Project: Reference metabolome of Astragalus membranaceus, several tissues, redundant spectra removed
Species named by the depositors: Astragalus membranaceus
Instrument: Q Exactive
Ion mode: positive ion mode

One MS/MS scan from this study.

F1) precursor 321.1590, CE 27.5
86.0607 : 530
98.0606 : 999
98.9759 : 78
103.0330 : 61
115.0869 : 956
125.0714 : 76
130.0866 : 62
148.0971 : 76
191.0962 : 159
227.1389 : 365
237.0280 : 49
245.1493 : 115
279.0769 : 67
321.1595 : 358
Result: Fragments with one fitting formula: 148.0971 C6H14NO3+, 130.0866 C6H12NO2+, 125.0714 C6H9N2O+, 115.0869 C5H11N2O+, 98.0606 C5H8NO+, 86.0607 C4H8NO+. Formula candidates: C12H25N4O4S+ (82% of fragment height); C20H21N2O2+ (56% of fragment height).
